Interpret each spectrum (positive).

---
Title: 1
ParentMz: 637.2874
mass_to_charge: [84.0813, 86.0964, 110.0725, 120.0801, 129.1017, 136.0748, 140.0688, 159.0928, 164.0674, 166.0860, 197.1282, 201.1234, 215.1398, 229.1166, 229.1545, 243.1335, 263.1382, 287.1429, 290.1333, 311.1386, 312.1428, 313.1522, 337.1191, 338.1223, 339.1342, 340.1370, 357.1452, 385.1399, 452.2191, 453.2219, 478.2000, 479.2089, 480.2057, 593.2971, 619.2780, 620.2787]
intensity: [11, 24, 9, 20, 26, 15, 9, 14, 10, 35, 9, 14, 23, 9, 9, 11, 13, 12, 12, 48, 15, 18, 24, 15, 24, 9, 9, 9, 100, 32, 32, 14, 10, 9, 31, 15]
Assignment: Ion C33H41N4O9+, likely [M+H]+ of C33H40N4O9; structure open. A better scan would help confirm this. Eluted at 4.3 min.
Peaks:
m/z 620.2787 C33H40N4O8+•
m/z 593.2971 C32H41N4O7+ (CO2 lost)
m/z 479.2089 C31H29NO4+•
m/z 478.2000 C31H28NO4+ (C2H13N3O5 lost)
m/z 339.1342 C19H19N2O4+
m/z 338.1223 C16H20NO7+
m/z 337.1191 C22H15N3O+•
m/z 313.1522 C18H21N2O3+
m/z 311.1386 C18H19N2O3+
m/z 290.1333 C11H20N3O6+
m/z 263.1382 C14H19N2O3+
m/z 243.1335 C11H19N2O4+
m/z 229.1545 C11H21N2O3+
m/z 229.1166 C10H17N2O4+
m/z 215.1398 C13H17N3+•
m/z 201.1234 C9H17N2O3+
m/z 197.1282 C10H17N2O2+
m/z 166.0860 C9H12NO2+
m/z 136.0748 C8H10NO+
m/z 129.1017 C6H13N2O+
m/z 120.0801 C8H10N+
m/z 86.0964 C5H12N+
m/z 84.0813 C5H10N+

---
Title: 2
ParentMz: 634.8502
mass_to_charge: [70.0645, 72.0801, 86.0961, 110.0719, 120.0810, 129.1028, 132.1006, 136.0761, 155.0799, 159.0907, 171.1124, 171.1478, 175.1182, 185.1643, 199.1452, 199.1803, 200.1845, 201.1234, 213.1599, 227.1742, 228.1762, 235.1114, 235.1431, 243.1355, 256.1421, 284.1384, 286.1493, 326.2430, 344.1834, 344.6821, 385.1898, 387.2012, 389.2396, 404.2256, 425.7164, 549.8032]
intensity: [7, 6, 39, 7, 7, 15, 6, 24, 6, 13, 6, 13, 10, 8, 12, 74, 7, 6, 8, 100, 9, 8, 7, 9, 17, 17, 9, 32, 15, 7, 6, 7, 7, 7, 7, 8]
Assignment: By mass alone: 171.1124 C8H15N2O2+, 159.0907 C10H11N2+, 120.0810 C8H10N+, 86.0961 C5H12N+, 72.0801 C4H10N+, 70.0645 C4H8N+. Eluted at 4.7 min.

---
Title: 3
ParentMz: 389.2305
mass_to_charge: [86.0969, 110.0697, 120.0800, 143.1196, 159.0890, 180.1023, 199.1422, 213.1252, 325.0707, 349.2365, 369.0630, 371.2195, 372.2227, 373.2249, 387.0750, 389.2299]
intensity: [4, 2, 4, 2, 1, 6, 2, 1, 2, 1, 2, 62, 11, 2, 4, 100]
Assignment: Likely Arbaprostil, CCCCCC(C)(O)C=CC1C(O)CC(=O)C1CC=CCCCC(=O)O (C21H34O5, [M+Na]+). Likely class: Fatty Acyls. Eluted at 4.5 min.
Structure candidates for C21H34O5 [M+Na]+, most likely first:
Arbaprostil, CCCCCC(C)(O)C=CC1C(O)CC(=O)C1CC=CCCCC(=O)O, p=74%
other, p=26%
Peaks:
m/z 389.2299 C21H34NaO5+ (precursor)
m/z 371.2195 C21H32NaO4+ (H2O lost)

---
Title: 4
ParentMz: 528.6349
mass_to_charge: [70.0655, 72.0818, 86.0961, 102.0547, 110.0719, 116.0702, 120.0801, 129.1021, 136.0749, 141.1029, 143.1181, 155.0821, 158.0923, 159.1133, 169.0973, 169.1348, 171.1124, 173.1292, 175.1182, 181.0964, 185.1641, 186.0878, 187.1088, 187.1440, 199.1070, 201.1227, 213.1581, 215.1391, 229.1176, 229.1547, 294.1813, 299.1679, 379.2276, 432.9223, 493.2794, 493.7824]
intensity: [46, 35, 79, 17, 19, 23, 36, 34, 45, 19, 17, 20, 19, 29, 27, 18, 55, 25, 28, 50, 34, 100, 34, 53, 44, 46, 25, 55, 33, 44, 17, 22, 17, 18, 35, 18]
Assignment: By mass alone: 171.1124 C8H15N2O2+, 143.1181 C7H15N2O+, 129.1021 C6H13N2O+, 120.0801 C8H10N+, 116.0702 C5H10NO2+, 102.0547 C4H8NO2+, 86.0961 C5H12N+, 70.0655 C4H8N+. Eluted at 4.3 min.

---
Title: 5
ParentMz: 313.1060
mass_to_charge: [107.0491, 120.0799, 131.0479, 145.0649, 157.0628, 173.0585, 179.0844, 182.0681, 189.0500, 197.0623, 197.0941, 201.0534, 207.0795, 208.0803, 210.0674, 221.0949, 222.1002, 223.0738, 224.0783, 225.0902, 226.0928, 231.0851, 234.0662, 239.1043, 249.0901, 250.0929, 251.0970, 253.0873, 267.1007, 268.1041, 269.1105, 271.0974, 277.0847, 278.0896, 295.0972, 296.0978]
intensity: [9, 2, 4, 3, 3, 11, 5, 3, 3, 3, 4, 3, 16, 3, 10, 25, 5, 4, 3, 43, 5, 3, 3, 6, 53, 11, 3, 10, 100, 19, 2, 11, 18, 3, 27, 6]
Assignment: Ion C18H17O5+, likely [M+H]+ of C18H16O5; structure open. Eluted at 4.5 min.
Peaks:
m/z 277.0847 C18H13O3+ (2 H2O lost)
m/z 267.1007 C17H15O3+ (CH2O2 lost)
m/z 249.0901 C17H13O2+ (CH2O2 + H2O lost)
m/z 225.0902 C15H13O2+ (C3H4O3 lost)
m/z 221.0949 C16H13O+ (C2H4O4 lost)
m/z 210.0674 C14H10O2+•
m/z 207.0795 C15H11O+ (C3H6O4 lost)
m/z 179.0844 C14H11+ (C4H6O5 lost)
m/z 173.0585 C11H9O2+ (C7H8O3 lost)
m/z 107.0491 C7H7O+

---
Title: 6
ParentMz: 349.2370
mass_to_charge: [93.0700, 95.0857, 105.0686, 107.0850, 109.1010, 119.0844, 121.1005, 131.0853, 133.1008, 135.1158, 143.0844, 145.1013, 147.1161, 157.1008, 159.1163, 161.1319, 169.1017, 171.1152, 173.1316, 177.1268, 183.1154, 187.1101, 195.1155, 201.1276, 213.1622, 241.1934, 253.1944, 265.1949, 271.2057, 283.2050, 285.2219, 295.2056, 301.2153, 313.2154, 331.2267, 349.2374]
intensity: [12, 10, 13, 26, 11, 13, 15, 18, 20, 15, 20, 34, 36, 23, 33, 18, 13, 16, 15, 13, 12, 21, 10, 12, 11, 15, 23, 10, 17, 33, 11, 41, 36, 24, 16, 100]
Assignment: Tentatively Alfadolone, CC12CC(=O)C3C(CCC4CC(O)CCC43C)C1CCC2C(=O)CO (C21H32O4, [M+H]+). Likely class: Steroids and steroid derivatives. Eluted at 4.5 min.
Structure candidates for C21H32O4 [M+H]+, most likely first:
Alfadolone, CC12CC(=O)C3C(CCC4CC(O)CCC43C)C1CCC2C(=O)CO, p=64%
17alpha,21-Dihydroxypregnenolone, CC12CCC(O)CC1=CCC1C2CCC2(C)C1CCC2(O)C(=O)CO, p=11%
CC(=O)C1CCC2C3CCC4CC(O)CCC4(C)C3C3CC12C(O)O3, p=4%
CC(=O)C1C(O)CC2C3CCC4CC(O)CCC4(C)C3CC(=O)C21C, p=3%
other, p=18%
Peaks:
m/z 349.2374 C21H33O4+ (precursor)
m/z 331.2267 C21H31O3+ (H2O lost)
m/z 313.2154 C21H29O2+ (2 H2O lost)
m/z 301.2153 C20H29O2+ (CH4O2 lost)
m/z 295.2056 C21H27O+ (3 H2O lost)
m/z 283.2050 C20H27O+ (CH6O3 lost)
m/z 271.2057 C19H27O+ (C2H6O3 lost)
m/z 265.1949 C20H25+ (CH8O4 lost)
m/z 253.1944 C19H25+ (C2H8O4 lost)
m/z 241.1934 C18H25+ (C3H8O4 lost)
m/z 213.1622 C16H21+ (C5H12O4 lost)
m/z 201.1276 C14H17O+ (C7H16O3 lost)
m/z 187.1101 C13H15O+ (C8H18O3 lost)
m/z 183.1154 C14H15+ (C7H18O4 lost)
m/z 177.1268 C12H17O+ (C9H16O3 lost)
m/z 173.1316 C13H17+ (C8H16O4 lost)
m/z 161.1319 C12H17+ (C9H16O4 lost)
m/z 159.1163 C12H15+ (C9H18O4 lost)
m/z 157.1008 C12H13+ (C9H20O4 lost)
m/z 147.1161 C11H15+
m/z 145.1013 C11H13+
m/z 143.0844 C11H11+
m/z 135.1158 C10H15+
m/z 133.1008 C10H13+
m/z 131.0853 C10H11+
m/z 121.1005 C9H13+
m/z 119.0844 C9H11+
m/z 109.1010 C8H13+
m/z 107.0850 C8H11+
m/z 105.0686 C8H9+
m/z 95.0857 C7H11+
m/z 93.0700 C7H9+

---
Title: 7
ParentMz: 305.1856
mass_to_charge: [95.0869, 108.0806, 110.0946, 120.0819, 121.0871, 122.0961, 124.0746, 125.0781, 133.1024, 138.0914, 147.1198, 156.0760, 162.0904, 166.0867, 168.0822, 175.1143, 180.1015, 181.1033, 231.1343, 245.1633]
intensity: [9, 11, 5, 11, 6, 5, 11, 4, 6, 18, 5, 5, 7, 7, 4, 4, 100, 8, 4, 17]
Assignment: Ion C17H25N2O3+, likely [M+H]+ of C17H24N2O3; structure open. A better scan would help confirm this. Eluted at 4.5 min.
Peaks:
m/z 245.1633 C15H21N2O+ (C2H4O2 lost)
m/z 180.1015 C10H14NO2+ (C7H11NO lost)
m/z 162.0904 C10H12NO+ (C7H13NO2 lost)
m/z 138.0914 C8H12NO+ (C9H13NO2 lost)
m/z 124.0746 C7H10NO+ (C10H15NO2 lost)
m/z 122.0961 C8H12N+ (C9H13NO3 lost)
m/z 108.0806 C7H10N+ (C10H15NO3 lost)

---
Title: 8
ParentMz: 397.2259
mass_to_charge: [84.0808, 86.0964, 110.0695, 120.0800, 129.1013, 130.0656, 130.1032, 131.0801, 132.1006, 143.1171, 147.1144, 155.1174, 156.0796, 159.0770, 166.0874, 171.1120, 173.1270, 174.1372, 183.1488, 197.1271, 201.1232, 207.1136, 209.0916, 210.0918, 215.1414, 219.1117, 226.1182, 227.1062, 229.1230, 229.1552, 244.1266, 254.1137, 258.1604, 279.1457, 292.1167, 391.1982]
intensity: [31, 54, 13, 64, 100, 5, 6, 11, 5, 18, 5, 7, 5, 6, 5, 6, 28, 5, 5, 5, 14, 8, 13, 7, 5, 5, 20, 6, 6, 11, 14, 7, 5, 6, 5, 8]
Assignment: By mass alone: 156.0796 C11H10N+, 155.1174 C8H15N2O+, 120.0800 C8H10N+, 86.0964 C5H12N+, 84.0808 C5H10N+. Eluted at 4.3 min.

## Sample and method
Species: Rattus norvegicus
Instrument: impact
Sample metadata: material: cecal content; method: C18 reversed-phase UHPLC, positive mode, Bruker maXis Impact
Tags: GNPS, Metabolomics
